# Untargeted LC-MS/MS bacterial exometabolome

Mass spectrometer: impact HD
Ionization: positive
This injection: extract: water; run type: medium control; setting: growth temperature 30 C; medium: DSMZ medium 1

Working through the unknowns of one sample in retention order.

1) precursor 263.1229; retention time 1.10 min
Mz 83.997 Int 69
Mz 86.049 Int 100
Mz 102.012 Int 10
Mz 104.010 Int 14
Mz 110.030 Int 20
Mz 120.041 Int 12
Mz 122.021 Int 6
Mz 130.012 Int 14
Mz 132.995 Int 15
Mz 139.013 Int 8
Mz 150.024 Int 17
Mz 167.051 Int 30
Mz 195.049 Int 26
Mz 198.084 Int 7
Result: Unknown.

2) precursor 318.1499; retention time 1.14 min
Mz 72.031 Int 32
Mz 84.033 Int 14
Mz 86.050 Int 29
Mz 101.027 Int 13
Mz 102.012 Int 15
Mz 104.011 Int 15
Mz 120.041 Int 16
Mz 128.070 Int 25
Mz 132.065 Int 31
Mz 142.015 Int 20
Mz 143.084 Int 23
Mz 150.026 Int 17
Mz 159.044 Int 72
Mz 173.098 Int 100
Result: Small ions: 132.065 C5H10NO3+.

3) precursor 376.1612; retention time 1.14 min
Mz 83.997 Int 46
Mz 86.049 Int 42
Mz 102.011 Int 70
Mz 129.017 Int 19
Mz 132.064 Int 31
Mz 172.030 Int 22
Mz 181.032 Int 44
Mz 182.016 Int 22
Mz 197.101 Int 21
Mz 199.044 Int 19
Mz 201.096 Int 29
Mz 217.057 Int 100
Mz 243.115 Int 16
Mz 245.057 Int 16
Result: Small ions: 132.064 C5H10NO3+.

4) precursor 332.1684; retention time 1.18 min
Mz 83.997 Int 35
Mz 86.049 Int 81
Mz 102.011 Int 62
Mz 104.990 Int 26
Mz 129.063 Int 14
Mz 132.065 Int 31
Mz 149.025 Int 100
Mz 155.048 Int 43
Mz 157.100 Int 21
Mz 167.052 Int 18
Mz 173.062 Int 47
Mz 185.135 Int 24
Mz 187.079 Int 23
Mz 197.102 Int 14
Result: Small ions: 132.065 C5H10NO3+.

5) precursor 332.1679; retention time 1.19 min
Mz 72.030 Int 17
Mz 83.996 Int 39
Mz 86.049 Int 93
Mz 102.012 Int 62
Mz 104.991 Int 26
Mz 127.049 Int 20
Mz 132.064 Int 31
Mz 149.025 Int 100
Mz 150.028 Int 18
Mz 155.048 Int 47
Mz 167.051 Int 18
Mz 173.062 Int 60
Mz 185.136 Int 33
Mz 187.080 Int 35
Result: Small ions: 132.064 C5H10NO3+.

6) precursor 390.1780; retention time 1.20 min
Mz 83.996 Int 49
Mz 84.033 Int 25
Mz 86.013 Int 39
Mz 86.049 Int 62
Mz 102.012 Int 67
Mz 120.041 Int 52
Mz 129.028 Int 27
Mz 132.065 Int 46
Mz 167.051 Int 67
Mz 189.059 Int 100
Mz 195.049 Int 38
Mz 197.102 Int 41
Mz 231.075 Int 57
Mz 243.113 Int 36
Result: Small ions: 132.065 C5H10NO3+.

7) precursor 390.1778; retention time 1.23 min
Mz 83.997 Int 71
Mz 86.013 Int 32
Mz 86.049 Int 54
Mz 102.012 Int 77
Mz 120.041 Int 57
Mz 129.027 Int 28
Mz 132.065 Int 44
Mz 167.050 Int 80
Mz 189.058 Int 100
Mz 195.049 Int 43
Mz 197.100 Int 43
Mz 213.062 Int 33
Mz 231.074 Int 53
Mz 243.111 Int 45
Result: Small ions: 132.065 C5H10NO3+.

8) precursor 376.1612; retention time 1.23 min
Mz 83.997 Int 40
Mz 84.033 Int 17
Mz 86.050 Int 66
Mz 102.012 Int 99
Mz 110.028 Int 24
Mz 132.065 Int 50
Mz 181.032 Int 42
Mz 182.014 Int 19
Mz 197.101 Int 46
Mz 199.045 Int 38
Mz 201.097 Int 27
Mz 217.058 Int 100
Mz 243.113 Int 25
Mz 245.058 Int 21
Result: Small ions: 132.065 C5H10NO3+.

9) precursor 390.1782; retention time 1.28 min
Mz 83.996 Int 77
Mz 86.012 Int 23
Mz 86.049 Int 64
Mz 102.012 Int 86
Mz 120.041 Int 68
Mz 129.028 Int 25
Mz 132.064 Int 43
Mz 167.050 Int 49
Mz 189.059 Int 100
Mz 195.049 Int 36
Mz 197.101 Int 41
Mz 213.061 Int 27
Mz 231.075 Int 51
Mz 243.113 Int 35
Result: Small ions: 132.064 C5H10NO3+.

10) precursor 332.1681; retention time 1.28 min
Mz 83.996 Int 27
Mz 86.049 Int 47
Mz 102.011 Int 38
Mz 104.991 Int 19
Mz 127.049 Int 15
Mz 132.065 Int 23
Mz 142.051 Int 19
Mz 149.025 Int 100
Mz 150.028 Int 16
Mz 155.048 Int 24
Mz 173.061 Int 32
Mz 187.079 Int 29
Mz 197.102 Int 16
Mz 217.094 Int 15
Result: Small ions: 132.065 C5H10NO3+.

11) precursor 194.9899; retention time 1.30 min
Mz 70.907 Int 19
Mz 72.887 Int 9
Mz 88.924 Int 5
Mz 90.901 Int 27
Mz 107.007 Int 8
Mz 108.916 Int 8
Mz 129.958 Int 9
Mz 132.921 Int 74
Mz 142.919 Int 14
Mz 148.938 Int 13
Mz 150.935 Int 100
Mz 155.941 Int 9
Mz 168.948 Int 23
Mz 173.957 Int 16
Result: Likely inorganic or metal-containing ion. Estimated probability 0.80.

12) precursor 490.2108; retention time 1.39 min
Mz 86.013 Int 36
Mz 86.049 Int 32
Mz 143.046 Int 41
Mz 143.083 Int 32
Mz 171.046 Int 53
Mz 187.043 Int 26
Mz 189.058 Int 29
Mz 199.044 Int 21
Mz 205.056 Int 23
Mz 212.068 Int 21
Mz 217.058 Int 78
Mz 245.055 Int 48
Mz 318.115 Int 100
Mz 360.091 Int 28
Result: Unknown.

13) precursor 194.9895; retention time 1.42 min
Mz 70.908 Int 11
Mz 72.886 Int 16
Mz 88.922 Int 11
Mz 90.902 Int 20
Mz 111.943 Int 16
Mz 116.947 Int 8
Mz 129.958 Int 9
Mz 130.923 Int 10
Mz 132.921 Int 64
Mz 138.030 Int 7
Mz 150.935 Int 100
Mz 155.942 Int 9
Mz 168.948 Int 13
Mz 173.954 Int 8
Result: Likely inorganic or metal-containing ion. Estimated probability 0.80.

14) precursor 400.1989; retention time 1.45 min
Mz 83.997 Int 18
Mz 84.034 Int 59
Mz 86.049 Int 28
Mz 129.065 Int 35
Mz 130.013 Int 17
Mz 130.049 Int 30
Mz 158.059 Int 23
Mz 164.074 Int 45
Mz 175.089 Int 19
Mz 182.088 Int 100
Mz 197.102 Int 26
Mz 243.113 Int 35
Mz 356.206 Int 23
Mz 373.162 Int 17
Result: Losses from the precursor: CO2 to 356.206.

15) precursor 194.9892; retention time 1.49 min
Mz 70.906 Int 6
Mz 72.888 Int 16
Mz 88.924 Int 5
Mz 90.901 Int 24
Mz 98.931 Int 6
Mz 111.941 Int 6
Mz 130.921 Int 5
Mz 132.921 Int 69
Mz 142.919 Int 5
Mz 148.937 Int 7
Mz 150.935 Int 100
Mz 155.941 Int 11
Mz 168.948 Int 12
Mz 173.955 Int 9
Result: Likely inorganic or metal-containing ion. Estimated probability 0.80.

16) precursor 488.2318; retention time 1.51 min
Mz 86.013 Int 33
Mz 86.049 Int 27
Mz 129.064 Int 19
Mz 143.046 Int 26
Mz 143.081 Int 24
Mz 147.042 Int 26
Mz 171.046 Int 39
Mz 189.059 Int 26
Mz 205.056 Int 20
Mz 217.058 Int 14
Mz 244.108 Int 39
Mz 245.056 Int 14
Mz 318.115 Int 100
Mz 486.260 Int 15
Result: Unassigned.

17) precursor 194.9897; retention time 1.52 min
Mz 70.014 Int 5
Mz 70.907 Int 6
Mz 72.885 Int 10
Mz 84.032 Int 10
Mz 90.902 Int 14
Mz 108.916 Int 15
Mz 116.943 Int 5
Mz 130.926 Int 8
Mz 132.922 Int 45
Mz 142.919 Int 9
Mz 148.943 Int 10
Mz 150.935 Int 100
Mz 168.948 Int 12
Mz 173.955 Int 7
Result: Likely inorganic or metal-containing ion. Estimated probability 0.80.

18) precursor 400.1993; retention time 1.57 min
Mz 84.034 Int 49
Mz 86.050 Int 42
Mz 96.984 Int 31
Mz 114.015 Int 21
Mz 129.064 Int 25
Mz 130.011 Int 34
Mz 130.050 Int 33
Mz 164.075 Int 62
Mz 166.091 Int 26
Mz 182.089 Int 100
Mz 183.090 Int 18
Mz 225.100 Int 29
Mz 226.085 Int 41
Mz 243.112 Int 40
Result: Small ions: 130.050 C5H8NO3+.

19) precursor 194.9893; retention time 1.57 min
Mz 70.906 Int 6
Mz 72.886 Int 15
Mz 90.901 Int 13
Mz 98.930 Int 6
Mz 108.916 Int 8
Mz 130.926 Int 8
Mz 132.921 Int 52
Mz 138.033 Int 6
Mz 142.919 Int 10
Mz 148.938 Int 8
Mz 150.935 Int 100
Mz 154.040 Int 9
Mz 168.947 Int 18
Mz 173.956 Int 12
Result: Likely inorganic or metal-containing ion. Estimated probability 0.80.

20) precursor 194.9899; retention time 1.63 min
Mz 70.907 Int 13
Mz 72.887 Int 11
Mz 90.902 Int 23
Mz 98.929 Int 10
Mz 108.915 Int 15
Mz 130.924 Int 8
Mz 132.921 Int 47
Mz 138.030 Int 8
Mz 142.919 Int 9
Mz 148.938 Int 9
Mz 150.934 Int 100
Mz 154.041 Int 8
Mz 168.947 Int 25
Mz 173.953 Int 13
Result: Likely inorganic or metal-containing ion. Estimated probability 0.80.

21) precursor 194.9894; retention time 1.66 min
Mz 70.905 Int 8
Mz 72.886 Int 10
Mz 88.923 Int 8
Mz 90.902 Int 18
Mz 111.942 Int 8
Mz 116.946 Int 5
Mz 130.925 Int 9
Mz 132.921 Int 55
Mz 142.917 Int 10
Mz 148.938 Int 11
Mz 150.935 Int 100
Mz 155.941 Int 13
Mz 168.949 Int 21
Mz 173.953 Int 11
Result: Likely inorganic or metal-containing ion. Estimated probability 0.80.

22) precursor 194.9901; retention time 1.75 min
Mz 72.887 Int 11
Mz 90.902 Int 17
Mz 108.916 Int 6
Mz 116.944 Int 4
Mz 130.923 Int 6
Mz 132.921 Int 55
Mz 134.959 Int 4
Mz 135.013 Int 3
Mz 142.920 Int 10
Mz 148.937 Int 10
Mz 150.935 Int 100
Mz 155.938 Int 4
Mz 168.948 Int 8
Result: Likely inorganic or metal-containing ion. Estimated probability 0.80.

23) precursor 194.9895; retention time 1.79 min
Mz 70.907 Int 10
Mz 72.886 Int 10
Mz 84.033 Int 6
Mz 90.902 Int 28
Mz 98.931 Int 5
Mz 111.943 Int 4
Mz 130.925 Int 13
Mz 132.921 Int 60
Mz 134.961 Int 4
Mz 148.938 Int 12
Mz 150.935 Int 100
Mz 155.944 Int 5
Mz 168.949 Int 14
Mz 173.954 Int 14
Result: Likely inorganic or metal-containing ion. Estimated probability 0.80.

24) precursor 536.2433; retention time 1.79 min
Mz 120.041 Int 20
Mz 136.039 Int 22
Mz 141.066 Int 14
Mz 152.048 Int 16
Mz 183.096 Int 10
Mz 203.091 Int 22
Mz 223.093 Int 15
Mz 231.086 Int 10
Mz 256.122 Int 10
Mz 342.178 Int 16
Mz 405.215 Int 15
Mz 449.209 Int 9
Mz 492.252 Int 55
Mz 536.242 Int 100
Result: Losses from the precursor: CO2 to 492.252. Ranked ion formulas (unconfirmed): C26H38N3O7S+ (score 0.19, explains 92%).

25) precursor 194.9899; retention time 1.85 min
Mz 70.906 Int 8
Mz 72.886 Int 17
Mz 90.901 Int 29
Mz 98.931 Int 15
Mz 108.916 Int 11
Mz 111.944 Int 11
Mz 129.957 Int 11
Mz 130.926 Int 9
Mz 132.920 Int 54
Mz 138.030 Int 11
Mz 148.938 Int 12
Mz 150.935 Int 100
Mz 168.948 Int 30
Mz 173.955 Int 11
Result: Likely inorganic or metal-containing ion. Estimated probability 0.80.

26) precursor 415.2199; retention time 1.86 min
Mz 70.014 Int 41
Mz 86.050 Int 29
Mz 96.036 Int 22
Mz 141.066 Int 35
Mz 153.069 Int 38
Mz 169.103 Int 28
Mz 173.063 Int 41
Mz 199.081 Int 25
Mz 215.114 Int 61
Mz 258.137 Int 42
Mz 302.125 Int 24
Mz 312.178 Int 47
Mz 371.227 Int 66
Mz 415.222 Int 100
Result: Losses from the precursor: CO2 to 371.227.

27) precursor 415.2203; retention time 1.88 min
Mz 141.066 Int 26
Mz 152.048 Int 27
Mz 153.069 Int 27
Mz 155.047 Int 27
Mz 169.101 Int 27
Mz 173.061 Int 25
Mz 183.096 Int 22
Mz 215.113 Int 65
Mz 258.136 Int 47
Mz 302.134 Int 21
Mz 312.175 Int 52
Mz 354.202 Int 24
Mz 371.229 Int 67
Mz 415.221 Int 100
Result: Losses from the precursor: CO2 to 371.229. Small ions: 169.101 C13H13+.

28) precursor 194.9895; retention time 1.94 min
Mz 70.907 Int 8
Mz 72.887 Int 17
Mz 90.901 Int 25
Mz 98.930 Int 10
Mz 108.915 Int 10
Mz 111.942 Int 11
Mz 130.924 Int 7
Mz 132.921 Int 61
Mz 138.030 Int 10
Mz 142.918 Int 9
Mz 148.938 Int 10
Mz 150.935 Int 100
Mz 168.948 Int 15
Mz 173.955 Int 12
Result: Likely inorganic or metal-containing ion. Estimated probability 0.80.

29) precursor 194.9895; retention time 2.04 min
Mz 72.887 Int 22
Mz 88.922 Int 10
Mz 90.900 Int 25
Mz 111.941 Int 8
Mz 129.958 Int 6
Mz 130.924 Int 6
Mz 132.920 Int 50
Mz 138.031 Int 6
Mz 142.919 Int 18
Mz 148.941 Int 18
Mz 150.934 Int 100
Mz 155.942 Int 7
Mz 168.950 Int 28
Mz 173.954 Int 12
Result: Likely inorganic or metal-containing ion. Estimated probability 0.80.
